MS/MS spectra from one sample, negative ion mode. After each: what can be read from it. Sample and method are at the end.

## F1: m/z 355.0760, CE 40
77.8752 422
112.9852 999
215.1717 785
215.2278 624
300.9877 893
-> Ion formula probably C12H16N2NaO9-. This ion alone may not settle the call. Some main peaks are unassigned, so the spectrum may be mixed. tR 220 s.

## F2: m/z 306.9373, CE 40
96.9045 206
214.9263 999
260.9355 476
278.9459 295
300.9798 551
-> Likely inorganic or metal-containing ion. (p = 0.65) The spectrum may be mixed. tR 214 s.

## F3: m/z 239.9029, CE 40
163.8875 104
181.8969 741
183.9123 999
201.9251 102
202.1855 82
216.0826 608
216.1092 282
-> Ion formula probably C6HCl3NO3-. This scan alone may not settle the call. Some main peaks are unassigned, so the spectrum may be mixed. tR 216 s.

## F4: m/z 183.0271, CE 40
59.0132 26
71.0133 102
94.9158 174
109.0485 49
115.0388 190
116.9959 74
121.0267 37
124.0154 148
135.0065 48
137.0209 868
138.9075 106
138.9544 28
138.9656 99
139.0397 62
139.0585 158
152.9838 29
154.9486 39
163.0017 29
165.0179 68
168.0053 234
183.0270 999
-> Neutral losses: CH2O2 to 137.0209. tR 216 s.

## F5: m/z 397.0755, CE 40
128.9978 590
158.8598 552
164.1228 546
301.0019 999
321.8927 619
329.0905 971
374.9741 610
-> Ion formula probably C15H18NaO11-. This ion alone may not settle the call. Some main peaks are unassigned, so the spectrum may be mixed. tR 217 s.

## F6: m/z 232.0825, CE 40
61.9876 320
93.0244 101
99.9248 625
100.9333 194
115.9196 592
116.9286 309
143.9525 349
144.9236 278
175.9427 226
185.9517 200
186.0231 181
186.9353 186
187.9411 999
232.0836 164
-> Likely inorganic or metal-containing ion. (p = 0.80) The spectrum may be mixed. tR 220 s.

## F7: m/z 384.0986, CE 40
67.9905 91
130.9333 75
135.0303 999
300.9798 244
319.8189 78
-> Ion formula probably C14H18N5O6S-. (p = 0.51). tR 214 s.
Assigned peaks: 135.0303 = C5H3N4O-
Structure candidates for C14H19N5O6S [M-H]-, most likely first: 0.44 NC(CCSCC1OC(n2cnc3c(O)ncnc32)C(O)C1O)C(=O)O | 0.56 none of these

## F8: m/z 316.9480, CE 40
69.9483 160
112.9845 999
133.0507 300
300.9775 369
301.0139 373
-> Likely inorganic or metal-containing ion. (p = 0.65) The spectrum may be mixed. tR 217 s.

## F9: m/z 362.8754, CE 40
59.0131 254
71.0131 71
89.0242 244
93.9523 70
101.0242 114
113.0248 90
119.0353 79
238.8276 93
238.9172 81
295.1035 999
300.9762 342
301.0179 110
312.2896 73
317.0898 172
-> No confident match or formula. The spectrum may be mixed. tR 215 s.

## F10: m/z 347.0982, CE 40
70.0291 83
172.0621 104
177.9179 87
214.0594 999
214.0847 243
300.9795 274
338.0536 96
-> Ion formula probably C14H19O10-. This ion alone may not settle the call. Some main peaks are unassigned, so the spectrum may be mixed. The spectrum may be mixed. tR 214 s.

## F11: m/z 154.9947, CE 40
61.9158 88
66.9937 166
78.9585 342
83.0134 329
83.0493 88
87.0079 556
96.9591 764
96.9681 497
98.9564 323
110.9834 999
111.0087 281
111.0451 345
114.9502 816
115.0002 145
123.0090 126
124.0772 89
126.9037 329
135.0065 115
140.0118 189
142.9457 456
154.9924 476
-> Unassigned. The spectrum may be mixed. tR 215 s.

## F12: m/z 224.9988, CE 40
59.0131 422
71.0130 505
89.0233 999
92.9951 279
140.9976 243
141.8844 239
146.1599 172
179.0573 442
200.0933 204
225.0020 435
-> Unknown. The spectrum may be mixed. tR 215 s.

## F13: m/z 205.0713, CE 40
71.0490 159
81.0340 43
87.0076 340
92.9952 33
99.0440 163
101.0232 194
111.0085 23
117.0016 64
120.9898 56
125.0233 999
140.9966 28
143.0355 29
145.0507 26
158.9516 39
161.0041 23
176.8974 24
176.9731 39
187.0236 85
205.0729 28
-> Ion formula probably C8H13O6-. (p = 0.60) The spectrum may be mixed. tR 220 s.
Assigned peaks: 205.0729 = C8H13O6- (precursor) | 125.0233 = C6H5O3- (loss of C2H8O3) | 101.0232 = C4H5O3- (loss of C4H8O3) | 99.0440 = C5H7O2- (loss of C3H6O4) | 87.0076 = C3H3O3- (loss of C5H10O3) | 81.0340 = C5H5O- (loss of C3H8O5) | 71.0490 = C4H7O- (loss of C4H6O5)

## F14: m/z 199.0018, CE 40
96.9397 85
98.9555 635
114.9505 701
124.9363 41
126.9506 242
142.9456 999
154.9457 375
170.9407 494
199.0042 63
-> Likely inorganic or metal-containing ion. (p = 0.80) The spectrum may be mixed. tR 215 s.

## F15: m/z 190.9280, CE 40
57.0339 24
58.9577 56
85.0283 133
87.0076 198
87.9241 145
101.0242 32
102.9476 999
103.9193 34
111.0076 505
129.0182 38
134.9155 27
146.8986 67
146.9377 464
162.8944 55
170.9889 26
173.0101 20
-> Likely inorganic or metal-containing ion. (p = 0.80). tR 216 s.

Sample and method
Sample origin: Triticum aestivum
MS platform: Thermo Q Exactive HF-X Orbitrap
Preparation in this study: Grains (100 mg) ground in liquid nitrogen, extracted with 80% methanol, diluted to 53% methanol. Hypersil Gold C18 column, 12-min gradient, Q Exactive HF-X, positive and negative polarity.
This injection: material: grain; extract: 80% methanol; strain: Zhoumai 22; method: negative polarity, C18; chromatography: Reversed phase; Thermo Hypersil GOLD C18 (100 x 2.1mm, 1.9um)
Title: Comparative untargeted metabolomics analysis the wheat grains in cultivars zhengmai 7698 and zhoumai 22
